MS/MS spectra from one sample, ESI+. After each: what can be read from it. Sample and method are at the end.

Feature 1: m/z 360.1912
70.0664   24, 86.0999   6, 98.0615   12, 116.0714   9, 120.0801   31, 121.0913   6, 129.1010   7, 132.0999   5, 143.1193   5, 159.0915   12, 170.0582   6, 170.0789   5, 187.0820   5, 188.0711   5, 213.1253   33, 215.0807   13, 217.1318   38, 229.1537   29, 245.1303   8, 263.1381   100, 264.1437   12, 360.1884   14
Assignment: [M+H]+ of C19H25N3O4; a weak lead is Pro-Pro-Phe, O=C(O)C(Cc1ccccc1)NC(=O)C1CCCN1C(=O)C1CCCN1 or something close to it. Class: Polypeptides. Estimated probability 0.52. Retention time: 2.6 min.
Chance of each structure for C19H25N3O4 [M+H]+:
Pro-Pro-Phe, O=C(O)C(Cc1ccccc1)NC(=O)C1CCCN1C(=O)C1CCCN1: 0.44
something else: 0.56
Peaks:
360.1884 = C19H26N3O4+ (precursor)
263.1381 = C14H19N2O3+ (loss of C5H7NO)
229.1537 = C11H21N2O3+
217.1318 = C13H17N2O+
215.0807 = C12H11N2O2+
213.1253 = C13H15N3+•
159.0915 = C10H11N2+
129.1010 = C6H13N2O+
120.0801 = C8H10N+

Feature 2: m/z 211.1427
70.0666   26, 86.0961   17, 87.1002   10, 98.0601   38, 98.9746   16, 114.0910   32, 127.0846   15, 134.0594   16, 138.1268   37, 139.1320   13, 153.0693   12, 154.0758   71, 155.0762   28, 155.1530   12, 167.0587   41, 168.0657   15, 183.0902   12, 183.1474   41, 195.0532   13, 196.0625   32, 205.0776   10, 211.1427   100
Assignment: The ion is C11H19N2O2+. Retention time: 2.6 min.

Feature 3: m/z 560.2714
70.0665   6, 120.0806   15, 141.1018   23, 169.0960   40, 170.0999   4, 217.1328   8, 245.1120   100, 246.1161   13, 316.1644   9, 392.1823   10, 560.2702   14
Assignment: Likely CC(N)C(=O)N1CCCC1C(=O)NC(Cc1ccccc1)C(=O)N1CCCC1C(=O)NC(CCC(=O)O)C(=O)O or a close isomer (C27H37N5O8, [M+H]+). Class: Polypeptides. Estimated probability 0.78. Retention time: 2.7 min.
Chance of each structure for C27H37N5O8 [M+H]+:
CC(N)C(=O)N1CCCC1C(=O)NC(Cc1ccccc1)C(=O)N1CCCC1C(=O)NC(CCC(=O)O)C(=O)O: 0.78
something else: 0.22
Peaks:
560.2702 = C27H38N5O8+ (precursor)
316.1644 = C17H22N3O3+
245.1120 = C10H17N2O5+
217.1328 = C13H17N2O+
169.0960 = C8H13N2O2+
141.1018 = C7H13N2O+
120.0806 = C8H10N+

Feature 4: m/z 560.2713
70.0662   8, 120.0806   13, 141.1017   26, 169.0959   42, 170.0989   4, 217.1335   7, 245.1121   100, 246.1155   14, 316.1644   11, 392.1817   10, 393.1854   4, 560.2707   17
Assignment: Likely CC(N)C(=O)N1CCCC1C(=O)NC(Cc1ccccc1)C(=O)N1CCCC1C(=O)NC(CCC(=O)O)C(=O)O or a close isomer (C27H37N5O8, [M+H]+). Class: Polypeptides. Estimated probability 0.78. Retention time: 2.7 min.
Chance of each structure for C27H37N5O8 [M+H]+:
CC(N)C(=O)N1CCCC1C(=O)NC(Cc1ccccc1)C(=O)N1CCCC1C(=O)NC(CCC(=O)O)C(=O)O: 0.78
something else: 0.22
Peaks:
560.2707 = C27H38N5O8+ (precursor)
316.1644 = C17H22N3O3+
245.1121 = C10H17N2O5+
217.1335 = C13H17N2O+
169.0959 = C8H13N2O2+
141.1017 = C7H13N2O+
120.0806 = C8H10N+

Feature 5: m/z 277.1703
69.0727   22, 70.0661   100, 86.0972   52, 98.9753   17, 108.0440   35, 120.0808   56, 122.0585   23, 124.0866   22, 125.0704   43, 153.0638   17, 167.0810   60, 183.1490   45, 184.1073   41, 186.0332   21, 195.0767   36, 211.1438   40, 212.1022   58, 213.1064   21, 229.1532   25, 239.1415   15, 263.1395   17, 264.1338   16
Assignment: Low-mass fragments fit 120.0808 C8H10N+. No formula scored well. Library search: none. Retention time: 2.8 min.

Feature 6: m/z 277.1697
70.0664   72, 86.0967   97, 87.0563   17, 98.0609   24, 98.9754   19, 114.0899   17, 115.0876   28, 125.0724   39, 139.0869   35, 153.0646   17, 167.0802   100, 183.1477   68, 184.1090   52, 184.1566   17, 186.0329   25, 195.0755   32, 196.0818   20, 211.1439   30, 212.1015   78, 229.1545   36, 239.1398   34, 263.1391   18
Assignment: Low-mass fragments fit 86.0967 C5H12N+. No formula scored well. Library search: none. Retention time: 2.9 min.

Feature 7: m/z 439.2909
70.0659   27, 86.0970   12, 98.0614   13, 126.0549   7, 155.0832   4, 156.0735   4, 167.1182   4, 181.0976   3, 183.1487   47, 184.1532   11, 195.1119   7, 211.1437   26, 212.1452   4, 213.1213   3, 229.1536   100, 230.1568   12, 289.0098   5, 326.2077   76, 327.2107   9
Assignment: Ion C22H39N4O5+, likely [M+H]+ of C22H38N4O5; structure open. Class: Polypeptides. This scan alone may not settle the call. Estimated probability 0.86. Retention time: 2.9 min.
Peaks:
229.1536 = C11H21N2O3+
211.1437 = C11H19N2O2+
195.1119 = C10H15N2O2+
183.1487 = C10H19N2O+
167.1182 = C9H15N2O+
126.0549 = C6H8NO2+
86.0970 = C5H12N+
70.0659 = C4H8N+

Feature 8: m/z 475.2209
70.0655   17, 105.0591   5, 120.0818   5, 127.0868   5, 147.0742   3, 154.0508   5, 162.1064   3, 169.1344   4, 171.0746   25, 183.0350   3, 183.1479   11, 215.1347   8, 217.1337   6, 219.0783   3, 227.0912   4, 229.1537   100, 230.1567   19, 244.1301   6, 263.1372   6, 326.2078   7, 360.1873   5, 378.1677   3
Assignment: Ion C20H35N4O7S+, likely [M+H]+ of C20H34N4O7S; structure open. This scan alone may not settle the call. Estimated probability 0.91. Retention time: 2.9 min.
Chance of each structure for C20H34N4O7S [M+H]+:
CCC(C)C(NC(=O)C1CCCN1C(=O)C(CCSC)NC(=O)C(N)CC(=O)O)C(=O)O (in silico): 0.08
CSCCC(NC(=O)C(N)CC(=O)O)C(=O)N1CCCC1C(=O)NC(CC(C)C)C(=O)O (in silico): 0.03
something else: 0.89
Peaks:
263.1372 = C14H19N2O3+
229.1537 = C11H21N2O3+
217.1337 = C13H17N2O+
183.1479 = C10H19N2O+
127.0868 = C6H11N2O+
70.0655 = C4H8N+

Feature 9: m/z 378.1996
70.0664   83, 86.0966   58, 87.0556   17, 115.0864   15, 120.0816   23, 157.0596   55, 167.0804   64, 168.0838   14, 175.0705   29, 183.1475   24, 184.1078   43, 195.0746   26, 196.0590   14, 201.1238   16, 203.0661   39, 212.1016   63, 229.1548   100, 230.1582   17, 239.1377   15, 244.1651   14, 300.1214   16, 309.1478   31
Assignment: Likely magnesium adduct ion: MgC18H30N2O5+. Estimated probability 0.60. Retention time: 3.0 min.

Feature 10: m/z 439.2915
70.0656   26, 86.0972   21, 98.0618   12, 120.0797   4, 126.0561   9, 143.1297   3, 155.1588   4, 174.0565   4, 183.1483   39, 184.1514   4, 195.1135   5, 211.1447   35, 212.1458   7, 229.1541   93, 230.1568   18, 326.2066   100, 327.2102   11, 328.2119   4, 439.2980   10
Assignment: Ion C22H39N4O5+, likely [M+H]+ of C22H38N4O5; structure open. Class: Polypeptides. This scan alone may not settle the call. Estimated probability 0.88. Retention time: 3.0 min.
Peaks:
326.2066 = C16H28N3O4+
229.1541 = C11H21N2O3+
183.1483 = C10H19N2O+
70.0656 = C4H8N+

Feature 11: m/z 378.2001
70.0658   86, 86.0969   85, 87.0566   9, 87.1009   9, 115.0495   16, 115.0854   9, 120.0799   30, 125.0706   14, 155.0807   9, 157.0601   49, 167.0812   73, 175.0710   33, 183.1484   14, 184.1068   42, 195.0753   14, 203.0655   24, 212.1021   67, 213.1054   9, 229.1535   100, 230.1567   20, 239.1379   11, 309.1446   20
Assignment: Likely magnesium adduct ion: MgC18H30N2O5+. Estimated probability 0.60. Retention time: 3.0 min.

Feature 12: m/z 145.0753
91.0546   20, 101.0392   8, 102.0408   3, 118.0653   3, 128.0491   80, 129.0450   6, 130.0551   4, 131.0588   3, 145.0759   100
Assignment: Ion C9H9N2+, likely [M+H]+ of C9H8N2; structure open. This scan alone may not settle the call. Estimated probability 0.92. Retention time: 3.0 min.
Chance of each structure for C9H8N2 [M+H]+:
2-aminoquinoline, Nc1ccc2ccccc2n1: 0.22
4-Aminoquinoline, Nc1ccnc2ccccc12: 0.14
8-Aminoquinoline, Nc1cccc2cccnc12: 0.07
isoquinolin-1-amine, Nc1nccc2ccccc12: 0.03
something else: 0.54
Peaks:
145.0759 = C9H9N2+ (precursor)
129.0450 = C8H5N2+ (loss of CH4)
128.0491 = C9H6N+ (loss of NH3)
101.0392 = C8H5+ (loss of CH4N2)
91.0546 = C7H7+ (loss of C2H2N2)

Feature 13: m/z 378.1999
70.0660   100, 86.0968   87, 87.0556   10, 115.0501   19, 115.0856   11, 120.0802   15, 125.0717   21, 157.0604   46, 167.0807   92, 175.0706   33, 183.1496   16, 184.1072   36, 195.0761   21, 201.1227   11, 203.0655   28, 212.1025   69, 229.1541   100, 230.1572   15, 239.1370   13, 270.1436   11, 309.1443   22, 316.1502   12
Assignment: Likely magnesium adduct ion: MgC18H30N2O5+. Estimated probability 0.60. Retention time: 3.0 min.

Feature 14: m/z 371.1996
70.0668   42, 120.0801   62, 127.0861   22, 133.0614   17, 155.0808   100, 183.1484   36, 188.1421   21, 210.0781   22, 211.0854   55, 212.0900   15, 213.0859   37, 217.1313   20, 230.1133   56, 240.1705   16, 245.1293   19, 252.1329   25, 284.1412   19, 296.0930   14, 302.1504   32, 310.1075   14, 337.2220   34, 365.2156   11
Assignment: Low-mass fragments fit 127.0861 C6H11N2O+, 120.0801 C8H10N+. No formula scored well. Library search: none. Retention time: 3.0 min.

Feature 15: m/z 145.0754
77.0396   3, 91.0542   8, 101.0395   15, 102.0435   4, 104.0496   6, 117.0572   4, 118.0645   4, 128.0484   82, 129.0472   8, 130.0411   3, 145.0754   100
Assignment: Ion C9H9N2+, likely [M+H]+ of C9H8N2; structure open. This scan alone may not settle the call. Estimated probability 0.92. Retention time: 3.0 min.
Chance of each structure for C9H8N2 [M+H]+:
2-aminoquinoline, Nc1ccc2ccccc2n1: 0.12
isoquinolin-1-amine, Nc1nccc2ccccc12: 0.05
something else: 0.83
Peaks:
145.0754 = C9H9N2+ (precursor)
128.0484 = C9H6N+ (loss of NH3)
118.0645 = C8H8N+ (loss of HCN)
104.0496 = C7H6N+ (loss of C2H3N)
91.0542 = C7H7+ (loss of C2H2N2)

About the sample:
Sample origin: Pseudomonas aeruginosa
Instrument: impact
Study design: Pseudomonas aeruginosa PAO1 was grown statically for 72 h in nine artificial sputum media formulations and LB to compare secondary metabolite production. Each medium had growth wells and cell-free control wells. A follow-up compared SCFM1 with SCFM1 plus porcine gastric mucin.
Run details: time: 72 h; setting: static 24-well plate, 37 C; strain: PAO1; medium: LB
Project: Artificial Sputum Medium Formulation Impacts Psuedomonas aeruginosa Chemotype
Keywords: artificial sputum medium, ASM, Biofilm
MassIVE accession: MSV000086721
